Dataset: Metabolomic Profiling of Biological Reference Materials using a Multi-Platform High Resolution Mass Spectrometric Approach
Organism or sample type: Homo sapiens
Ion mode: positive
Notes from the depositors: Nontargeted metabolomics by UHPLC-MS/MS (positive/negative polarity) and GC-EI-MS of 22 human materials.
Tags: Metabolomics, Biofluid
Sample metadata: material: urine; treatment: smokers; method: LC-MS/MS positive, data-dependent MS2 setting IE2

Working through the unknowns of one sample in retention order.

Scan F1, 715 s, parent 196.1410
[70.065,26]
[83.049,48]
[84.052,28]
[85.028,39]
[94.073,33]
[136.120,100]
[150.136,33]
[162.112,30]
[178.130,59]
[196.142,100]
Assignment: Precursor loses H2O to 178.130, CH2O2 to 150.136, C2H4O2 to 136.120. By mass alone: 70.065 C4H8N+.

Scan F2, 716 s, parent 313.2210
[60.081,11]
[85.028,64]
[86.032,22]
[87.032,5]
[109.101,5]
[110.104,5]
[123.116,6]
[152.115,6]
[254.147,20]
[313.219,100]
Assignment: By mass alone: 123.116 C9H15+, 109.101 C8H13+, 85.028 C4H5O2+, 60.081 C3H10N+.

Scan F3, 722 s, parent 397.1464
[92.082,2]
[95.049,4] (C6H7O+)
[141.017,2]
[221.114,100] (C11H18NaO3+)
[221.152,10] (C12H22NaO2+)
[287.078,2]
[379.293,2]
Assignment: Ion formula probably C17H26NaO9+. (p = 0.74)

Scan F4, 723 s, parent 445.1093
[199.021,9] (C6H8NaO6+)
[206.087,3]
[225.073,3]
[269.078,100] (C14H14NaO4+)
[269.112,8]
[269.208,4]
[445.109,39] (C20H22NaO10+ (precursor))
Assignment: Ion formula probably C20H22NaO10+. (p = 0.89)

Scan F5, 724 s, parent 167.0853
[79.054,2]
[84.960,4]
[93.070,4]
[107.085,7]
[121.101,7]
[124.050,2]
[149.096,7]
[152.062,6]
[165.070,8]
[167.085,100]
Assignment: Ion formula probably C13H11+.

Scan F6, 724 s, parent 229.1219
[81.070,14] (C6H9+)
[101.023,29]
[131.085,9] (C10H11+ loss of C5H6O2)
[147.080,16] (C10H11O+ loss of C5H6O)
[155.085,10] (C12H11+ loss of C3H6O2)
[183.117,11] (C14H15+ loss of CH2O2)
[201.127,24] (C14H17O+ loss of CO)
[211.112,17] (C15H15O+ loss of H2O)
[211.148,10]
[229.122,100] (C15H17O2+ (precursor))
Assignment: Ion formula C15H17O2+; adduct and structure open. (p = 1.00)

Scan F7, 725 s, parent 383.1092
[167.085,100] (C13H11+)
[181.010,2]
[199.021,10] (C6H8NaO6+)
[207.078,6] (C13H12NaO+)
[207.098,2]
[207.135,7]
[277.139,3]
[295.151,13]
[339.177,23]
[383.110,7] (C19H20NaO7+ (precursor))
Assignment: Ion formula probably C19H20NaO7+. (p = 0.51).
Candidates for C19H20O7 [M+Na]+, with the chance of each: 6-benzhydryloxy-3,4,5-trihydroxyoxane-2-carboxylic acid, O=C(O)C1OC(OC(c2ccccc2)c2ccccc2)C(O)C(O)C1O (20%); not listed (80%)

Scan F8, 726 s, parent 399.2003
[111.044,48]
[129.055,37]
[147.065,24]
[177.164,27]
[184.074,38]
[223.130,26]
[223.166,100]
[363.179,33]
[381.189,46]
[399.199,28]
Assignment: Precursor loses H2O to 381.189, 2 H2O to 363.179. By mass alone: 147.065 C6H11O4+, 129.055 C6H9O3+, 111.044 C6H7O2+.

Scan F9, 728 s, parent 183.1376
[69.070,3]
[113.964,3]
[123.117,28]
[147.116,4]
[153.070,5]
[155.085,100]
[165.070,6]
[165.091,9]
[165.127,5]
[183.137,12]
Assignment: Ion formula probably C11H19O2+.

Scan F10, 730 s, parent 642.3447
[76.039,12] (C2H6NO2+)
[141.018,5] (C6H5O4+)
[319.242,10] (C24H31+)
[337.252,32] (C24H33O+)
[355.262,14] (C24H35O2+)
[400.283,20] (C25H38NO3+)
[412.284,77] (C26H38NO3+)
[430.235,6]
[430.294,100] (C26H40NO4+)
[448.304,19] (C26H42NO5+)
Assignment: [M+H]+ of C32H51NO12; a weak lead is CC(CCC(=O)NCC(=O)O)C1CCC2C3C(O)CC4CC(OC5OC(C(=O)O)C(O)C(O)C5O)CCC4(C)C3CC(O)C12C or something close to it. Class: Steroids and steroid derivatives. (p = 0.52).
Candidates for C32H51NO12 [M+H]+, with the chance of each: CC(CCC(=O)NCC(=O)O)C1CCC2C3C(O)CC4CC(OC5OC(C(=O)O)C(O)C(O)C5O)CCC4(C)C3CC(O)C12C (18%); CC(CCC(=O)NCC(=O)O)C1CCC2C3CCC4CC(OC5OC(C(=O)O)C(O)C(O)C5O)CC(O)C4(C)C3CC(O)C12C (8%); CC(CCC(=O)NCC(=O)O)C1CCC2C3C(O)C(OC4OC(C(=O)O)C(O)C(O)C4O)C4CC(O)CCC4(C)C3CCC12C (in silico) (3%); not listed (71%)

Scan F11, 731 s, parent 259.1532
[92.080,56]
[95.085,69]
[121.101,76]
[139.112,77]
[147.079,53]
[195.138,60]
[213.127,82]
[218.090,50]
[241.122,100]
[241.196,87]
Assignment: Ion formula probably C13H23O5+. This ion alone may not settle the call.

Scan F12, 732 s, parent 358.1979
[85.028,9] (C4H5O2+)
[86.096,31] (C5H12N+)
[107.010,10] (C4H4NaO2+)
[126.022,4]
[276.159,6] (C16H22NO3+ loss of C3H7NaO)
[278.174,100] (C16H24NO3+ loss of C3H5NaO)
[281.226,4]
[299.125,84] (C16H20NaO4+ loss of C3H9N)
[356.321,3]
[358.200,11] (C19H29NNaO4+ (precursor))
Assignment: A weak lead: CAR 12:4, C19H29NO4, [M+Na]+. This ion alone may not settle the call. (p = 0.54)

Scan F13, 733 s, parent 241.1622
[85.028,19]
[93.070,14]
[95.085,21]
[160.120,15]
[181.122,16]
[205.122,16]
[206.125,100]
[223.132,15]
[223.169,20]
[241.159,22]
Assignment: Ion formula C13H22NO3+; adduct and structure open. What was isolated is the M+1 isotope of that ion. (p = 0.93)

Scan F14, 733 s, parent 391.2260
[149.023,5] (C8H5O3+)
[157.101,3]
[159.117,100] (C12H15+)
[199.148,3]
[209.078,2]
[227.142,5] (C16H19O+)
[237.130,8]
[311.145,4]
[344.188,12]
Assignment: Ion formula probably C26H31O3+. (p = 0.77).
Candidates for C26H30O3 [M+H]+, with the chance of each: CCC1(C(=O)OC(=O)C2(CC)CCCc3ccccc32)CCCc2ccccc21 (13%); not listed (87%)

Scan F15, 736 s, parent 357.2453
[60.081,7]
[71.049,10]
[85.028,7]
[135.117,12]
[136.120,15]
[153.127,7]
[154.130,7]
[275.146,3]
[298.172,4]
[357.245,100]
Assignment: Precursor loses C3H9N to 298.172. By mass alone: 153.127 C10H17O+, 135.117 C10H15+, 85.028 C4H5O2+, 71.049 C4H7O+, 60.081 C3H10N+.

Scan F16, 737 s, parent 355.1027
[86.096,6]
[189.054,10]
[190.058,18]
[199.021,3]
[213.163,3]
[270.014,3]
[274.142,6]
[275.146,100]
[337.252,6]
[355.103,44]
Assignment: Precursor loses SO3 to 275.146. By mass alone: 86.096 C5H12N+.

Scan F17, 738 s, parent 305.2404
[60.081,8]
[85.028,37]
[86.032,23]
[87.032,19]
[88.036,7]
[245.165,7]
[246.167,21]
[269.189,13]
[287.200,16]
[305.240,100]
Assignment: Precursor loses C3H9N to 246.167. By mass alone: 85.028 C4H5O2+, 60.081 C3H10N+.

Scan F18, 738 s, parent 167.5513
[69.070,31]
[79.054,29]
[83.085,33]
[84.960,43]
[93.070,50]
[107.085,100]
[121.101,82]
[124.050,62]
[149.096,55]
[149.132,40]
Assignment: No annotation.

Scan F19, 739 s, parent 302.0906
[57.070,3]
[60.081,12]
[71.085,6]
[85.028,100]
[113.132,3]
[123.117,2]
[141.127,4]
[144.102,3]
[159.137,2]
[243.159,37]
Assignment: By mass alone: 85.028 C4H5O2+, 71.085 C5H11+, 60.081 C3H10N+.

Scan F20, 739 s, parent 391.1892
[149.023,17] (C8H5O3+)
[173.096,66] (C12H13O+)
[199.111,32] (C14H15O+)
[201.091,35] (C13H13O2+)
[223.168,11]
[237.131,36]
[344.188,63]
[345.184,100] (C24H25O2+ loss of CH2O2)
[355.263,22]
[363.194,15] (C24H27O3+ loss of CO)
Assignment: C25H27O4+; most likely C25H26O4 as [M+H]+. No structure assigned. (p = 0.70)

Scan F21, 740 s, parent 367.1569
[92.082,3]
[159.117,3]
[181.011,16]
[191.104,26]
[199.021,96] (C12H7OS+)
[269.189,94] (C19H25O+ loss of H2O4S)
[287.200,39] (C19H27O2+ loss of SO3)
[287.231,3]
[349.196,3]
[367.156,100] (C19H27O5S+ (precursor))
Assignment: C19H27O5S+; most likely C19H26O5S as [M+H]+. No structure assigned. This scan alone may not settle the call. (p = 0.73)

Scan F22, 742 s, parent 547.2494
[65.049,4]
[79.075,5]
[197.080,6] (C10H13O4+)
[199.021,15] (C6H8NaO6+)
[371.181,9]
[371.219,100] (C21H32NaO4+)
[371.262,9]
[399.246,6]
[487.327,5]
[547.252,45] (C27H40NaO10+ (precursor))
Assignment: Ion formula probably C27H40NaO10+. (p = 0.74).
Candidates for C27H40O10 [M+Na]+, with the chance of each: CC12CC(=O)C3C(CCC4CC(O)CCC43C)C1CCC2C(=O)COC1OC(C(=O)O)C(O)C(O)C1O (12%); not listed (88%)

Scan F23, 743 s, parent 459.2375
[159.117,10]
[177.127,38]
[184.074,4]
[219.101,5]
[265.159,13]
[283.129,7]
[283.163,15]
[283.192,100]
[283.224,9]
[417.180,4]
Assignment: By mass alone: 159.117 C12H15+.

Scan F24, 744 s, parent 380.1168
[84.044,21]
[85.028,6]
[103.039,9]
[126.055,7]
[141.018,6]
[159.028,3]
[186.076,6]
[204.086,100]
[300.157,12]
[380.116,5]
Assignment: Candidate ion formulas, none certain: C14H22NO11+ (score 0.24, explains 79%). Precursor loses C6H8O6 to 204.086. By mass alone: 141.018 C6H5O4+, 126.055 C6H8NO2+, 103.039 C4H7O3+, 85.028 C4H5O2+, 84.044 C4H6NO+.

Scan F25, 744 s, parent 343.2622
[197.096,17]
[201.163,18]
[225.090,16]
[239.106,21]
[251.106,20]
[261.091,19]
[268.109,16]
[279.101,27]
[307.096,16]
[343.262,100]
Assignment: Ion formula probably C23H35O2+.

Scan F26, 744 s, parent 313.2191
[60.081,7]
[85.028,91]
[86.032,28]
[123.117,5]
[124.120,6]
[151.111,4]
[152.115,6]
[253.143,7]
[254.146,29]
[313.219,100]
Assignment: Precursor loses C3H9N to 254.146. By mass alone: 123.117 C9H15+, 85.028 C4H5O2+, 60.081 C3H10N+.

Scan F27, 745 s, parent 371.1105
[185.096,100] (C13H13O+)
[209.095,22] (C15H13O+)
[225.091,57] (C15H13O2+)
[227.106,32] (C15H15O2+)
[253.085,45] (C16H13O3+)
[268.109,37] (C17H16O3+•)
[279.100,45] (C18H15O3+ loss of C2H4O4)
[307.096,73] (C19H15O4+ loss of CH2O2 + H2O)
[307.187,24]
[325.107,28] (C19H17O5+ loss of CH2O2)
Assignment: Ion formula probably C20H19O7+. (p = 0.63)

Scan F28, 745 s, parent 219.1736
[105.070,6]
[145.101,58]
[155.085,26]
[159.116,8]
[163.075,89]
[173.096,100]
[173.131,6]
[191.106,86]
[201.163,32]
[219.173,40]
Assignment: Ion formula C15H23O+; adduct and structure open.

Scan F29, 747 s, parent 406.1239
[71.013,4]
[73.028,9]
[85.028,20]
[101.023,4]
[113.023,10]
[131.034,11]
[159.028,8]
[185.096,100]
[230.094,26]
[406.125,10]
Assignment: By mass alone: 131.034 C5H7O4+, 113.023 C5H5O3+, 85.028 C4H5O2+, 73.028 C3H5O2+.

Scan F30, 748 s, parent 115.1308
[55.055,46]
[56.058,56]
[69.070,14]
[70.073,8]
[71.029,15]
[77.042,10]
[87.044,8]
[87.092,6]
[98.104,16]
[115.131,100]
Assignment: Ion formula probably C7H16N+. What was isolated is the M+1 isotope of that ion.
